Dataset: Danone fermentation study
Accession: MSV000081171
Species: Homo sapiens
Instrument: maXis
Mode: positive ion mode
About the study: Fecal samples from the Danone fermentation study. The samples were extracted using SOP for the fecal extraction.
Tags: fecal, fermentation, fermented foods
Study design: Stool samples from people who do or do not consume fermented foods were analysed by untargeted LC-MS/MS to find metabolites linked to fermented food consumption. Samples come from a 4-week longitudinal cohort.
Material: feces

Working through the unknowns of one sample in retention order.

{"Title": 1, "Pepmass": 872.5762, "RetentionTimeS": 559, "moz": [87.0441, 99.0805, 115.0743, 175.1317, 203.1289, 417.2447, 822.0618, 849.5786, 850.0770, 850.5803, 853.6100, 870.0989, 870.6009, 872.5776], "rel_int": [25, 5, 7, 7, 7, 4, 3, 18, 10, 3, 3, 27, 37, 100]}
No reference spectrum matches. No confident formula. Low-mass fragments fit 99.0805 C6H11O+, 87.0441 C4H7O2+.

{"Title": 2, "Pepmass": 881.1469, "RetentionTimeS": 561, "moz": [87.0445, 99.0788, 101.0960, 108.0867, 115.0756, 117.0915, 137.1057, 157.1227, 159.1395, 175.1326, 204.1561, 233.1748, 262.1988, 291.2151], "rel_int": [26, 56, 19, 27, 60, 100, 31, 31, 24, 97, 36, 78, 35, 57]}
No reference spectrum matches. No confident formula. Low-mass fragments fit 157.1227 C9H17O2+, 117.0915 C6H13O2+, 115.0756 C6H11O2+, 87.0445 C4H7O2+.

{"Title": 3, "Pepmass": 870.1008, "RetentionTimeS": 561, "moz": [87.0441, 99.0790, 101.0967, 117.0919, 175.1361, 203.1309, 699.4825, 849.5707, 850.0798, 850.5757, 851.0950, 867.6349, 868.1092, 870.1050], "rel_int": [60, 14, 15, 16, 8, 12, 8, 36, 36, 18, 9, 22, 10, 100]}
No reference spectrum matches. No confident formula. Low-mass fragments fit 101.0967 C6H13O+, 87.0441 C4H7O2+.

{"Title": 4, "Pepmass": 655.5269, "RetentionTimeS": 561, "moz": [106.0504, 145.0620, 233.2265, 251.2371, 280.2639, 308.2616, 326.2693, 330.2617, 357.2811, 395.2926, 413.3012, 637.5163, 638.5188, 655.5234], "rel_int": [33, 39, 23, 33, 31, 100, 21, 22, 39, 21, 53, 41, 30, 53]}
Composition C37H71N2O7+; not identified further.
Peak formulas, by exact mass: 106.0504 = C3H8NO3+ | 233.2265 = C17H29+ | 251.2371 = C17H31O+ | 280.2639 = C18H34NO+ | 326.2693 = C19H36NO3+ | 330.2617 = C18H36NO4+ | 413.3012 = C22H41N2O5+ | 637.5163 = C37H69N2O6+ loss of H2O | 638.5188 = C37H70N2O6+• | 655.5234 = precursor

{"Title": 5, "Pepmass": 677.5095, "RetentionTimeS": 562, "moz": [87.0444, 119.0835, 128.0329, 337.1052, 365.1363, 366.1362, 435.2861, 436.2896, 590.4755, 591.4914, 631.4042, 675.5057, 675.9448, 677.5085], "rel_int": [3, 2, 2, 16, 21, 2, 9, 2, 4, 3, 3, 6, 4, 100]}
Tentative composition C37H70N2NaO7+. A better scan would help confirm this.

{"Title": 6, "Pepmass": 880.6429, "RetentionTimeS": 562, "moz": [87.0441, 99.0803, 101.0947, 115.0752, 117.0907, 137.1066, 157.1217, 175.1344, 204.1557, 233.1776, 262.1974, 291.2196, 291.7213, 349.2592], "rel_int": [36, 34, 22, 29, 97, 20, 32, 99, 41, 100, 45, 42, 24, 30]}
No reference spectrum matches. No confident formula. Low-mass fragments fit 137.1066 C8H13N2+, 87.0441 C4H7O2+.

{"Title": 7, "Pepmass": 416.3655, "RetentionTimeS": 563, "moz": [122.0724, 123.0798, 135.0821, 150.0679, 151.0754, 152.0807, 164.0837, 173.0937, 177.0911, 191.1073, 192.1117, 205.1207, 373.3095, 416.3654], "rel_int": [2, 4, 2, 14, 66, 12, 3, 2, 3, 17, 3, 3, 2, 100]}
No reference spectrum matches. Candidate ion formulas, none certain: C24H51NO2P+, score 0.09.

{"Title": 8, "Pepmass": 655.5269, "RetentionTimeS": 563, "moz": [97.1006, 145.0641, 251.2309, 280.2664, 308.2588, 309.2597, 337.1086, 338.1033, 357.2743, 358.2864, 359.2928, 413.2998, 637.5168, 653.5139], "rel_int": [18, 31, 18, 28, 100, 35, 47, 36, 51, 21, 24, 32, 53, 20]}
Tentative composition C37H71N2O7+.
Candidates for C37H70N2O7 [M+H]+, with the chance of each: CC(C)CCCCCCCCCCCC(=O)OC(CCCCCCCCCCCC(C)C)CC(=O)NCC(=O)NC(CO)C(=O)O, p=38% | CCCCCCCCCCCCCCCC(=O)OC(CCCCCCCCCCCCCC)C(=O)NCC(=O)NC(CO)C(=O)O, p=4% | NAGlySer 15:0/17:0, CCCCCCCCCCCCCCC(=O)OC(CCCCCCCC)CCCCCCCC(=O)NCC(=O)NC(CO)C(=O)O, p=3% | none of these, p=55%
Peak formulas, by exact mass: 97.1006 = C7H13+ | 145.0641 = C10H9O+ | 308.2588 = C19H34NO2+ | 357.2743 = C19H37N2O4+ | 358.2864 = C24H38O2+• | 359.2928 = C24H39O2+ | 413.2998 = C22H41N2O5+ | 637.5168 = C37H69N2O6+ loss of H2O
